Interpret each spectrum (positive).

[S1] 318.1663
137.0600	12	C8H9O2+
138.0632	11
148.0607	16	C5H10NO4+
161.1287	30	C7H17N2O2+
162.1319	22
163.1331	13	C8H19O3+
231.1344	100	C10H19N2O4+ loss of C3H5NO2
256.1656	14	C12H22N3O3+ loss of CH2O3
299.1868	14
318.1665	88	C13H24N3O6+ (precursor)
Best ion formula, uncertain: C13H24N3O6+. It comes off at 2.9 min.

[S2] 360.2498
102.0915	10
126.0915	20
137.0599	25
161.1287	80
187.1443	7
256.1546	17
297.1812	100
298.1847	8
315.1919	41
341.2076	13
Neutral losses: C2H7N to 315.1919. By mass alone: 161.1287 C7H17N2O2+, 126.0915 C7H12NO+, 102.0915 C5H12NO+. Formula candidates: C17H34N3O5+ 0.24. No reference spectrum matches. It comes off at 2.8 min.

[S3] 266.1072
120.0809	6	C8H10N+
166.0865	1
182.0498	76	C6H8N5S+ (piece *Nc1nc(SC)nc2nc[nH]c12)
183.0536	2
194.0498	1
202.0864	2
231.0703	5	C11H11N4S+ loss of H2O + NH3
248.0969	16	C11H14N5S+ loss of H2O
249.1009	1
266.1074	100	C11H16N5OS+ (precursor)
Likely CSc1nc(NCC=C(C)CO)c2[nH]cnc2n1 (C11H15N5OS, [M+H]+). Likely class: Imidazopyrimidines. It comes off at 2.9 min.
Possible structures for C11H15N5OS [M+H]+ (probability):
- 0.79 CSc1nc(NCC=C(C)CO)c2[nH]cnc2n1
- 0.21 none of these

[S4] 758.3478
159.0920	100	C10H11N2+
184.1086	30	C8H14N3O2+
212.1034	78	C9H14N3O3+
213.1068	37
229.1552	96	C11H21N2O3+
230.1589	43
284.1390	29	C16H18N3O2+
381.1562	38
398.1831	60
399.1660	44
Ion C34H48N9O11+, likely [M+H]+ of C34H47N9O11; structure open. Likely class: Polypeptides. It comes off at 2.9 min.
Possible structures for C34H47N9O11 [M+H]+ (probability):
- 0.10 CC(C)C(NC(=O)C(CCC(N)=O)NC(=O)C(CC(=O)O)NC(=O)C(Cc1c[nH]c2ccccc12)NC(=O)C1CCCN1C(=O)C(N)CC(N)=O)C(=O)O (in silico)
- 0.90 none of these

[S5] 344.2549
128.1072	100	C7H14NO+
129.1105	5
145.1338	10	C7H17N2O+
185.1651	5	C10H21N2O+
213.1236	4	C10H17N2O3+
239.1758	5	C13H23N2O2+
240.1598	16	C13H22NO3+
281.1864	74	C15H25N2O3+ loss of C2H9NO
282.1900	8
299.1970	19	C15H27N2O4+ loss of C2H7N
Ion C17H34N3O4+, likely [M+H]+ of C17H33N3O4; structure open. A better scan would help confirm this. It comes off at 2.8 min.
Possible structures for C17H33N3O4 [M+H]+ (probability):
- 0.25 Val-Ile-Ile, CCC(C)C(NC(=O)C(NC(=O)C(N)C(C)C)C(C)CC)C(=O)O
- 0.07 Val-Leu-Ile, CCC(C)C(NC(=O)C(CC(C)C)NC(=O)C(N)C(C)C)C(=O)O
- 0.06 Val-Ile-Leu, CCC(C)C(NC(=O)C(N)C(C)C)C(=O)NC(CC(C)C)C(=O)O
- 0.05 Ile-Val-Ile, CCC(C)C(N)C(=O)NC(C(=O)NC(C(=O)O)C(C)CC)C(C)C
- 0.05 Leu-Val-Leu, CC(C)CC(N)C(=O)NC(C(=O)NC(CC(C)C)C(=O)O)C(C)C
- 0.52 none of these

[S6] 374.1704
120.0810	100	C8H10N+
121.0843	6
129.1024	7	C6H13N2O+
141.0660	7	C6H9N2O2+
159.0767	7	C6H11N2O3+
166.0865	93	C9H12NO2+
167.0898	6
181.0974	83	C9H13N2O2+
209.0924	66	C10H13N2O3+
263.1394	5	C14H19N2O3+
Ion C19H24N3O5+, likely [M+H]+ of C19H23N3O5; structure open. It comes off at 2.8 min.
Possible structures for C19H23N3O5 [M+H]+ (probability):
- 0.12 O=C1CCC(C(=O)N2CCCC2C(=O)NC(Cc2ccccc2)C(=O)O)N1 (in silico)
- 0.05 O=C1CCC(C(=O)NC(Cc2ccccc2)C(=O)N2CCCC2C(=O)O)N1
- 0.83 none of these

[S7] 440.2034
183.1495	9	C10H19N2O+
206.1503	8	C8H20N3O3+
211.1445	10	C11H19N2O2+
229.1551	14	C11H21N2O3+
308.1610	100	C15H22N3O4+
309.1645	11
326.2081	10	C16H28N3O4+
404.1824	26	C20H26N3O6+ loss of 2 H2O
421.1806	8
422.1931	42	C20H28N3O7+ loss of H2O
Best ion formula, uncertain: C20H30N3O8+. It comes off at 2.9 min.
Possible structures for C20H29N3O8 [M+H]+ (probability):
- 0.11 O=C(O)CCCc1nc2ccc(N(CCO)CCO)cc2n1C1OC(CO)C(O)C1O (in silico)
- 0.89 none of these

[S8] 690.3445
129.1026	6	C6H13N2O+
229.1550	7	C11H21N2O3+
263.1400	5
462.2320	15
553.2211	11	C21H34N6NaO10+
571.2305	6
575.3176	50
576.3211	11
577.2609	12
690.3452	100	C30H49N7NaO10+ (precursor)
Best ion formula, uncertain: C30H49N7NaO10+. It comes off at 2.9 min.

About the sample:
Sample origin: Streptomyces sp.
Mass spectrometer: Q Exactive
Preparation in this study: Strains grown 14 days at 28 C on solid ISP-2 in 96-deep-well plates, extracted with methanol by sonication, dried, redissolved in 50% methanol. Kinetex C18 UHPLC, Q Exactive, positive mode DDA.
Material: culture extract
Method: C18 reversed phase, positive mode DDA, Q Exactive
Extract: methanol
Medium: ISP-2 agar
Time: 14 days
Data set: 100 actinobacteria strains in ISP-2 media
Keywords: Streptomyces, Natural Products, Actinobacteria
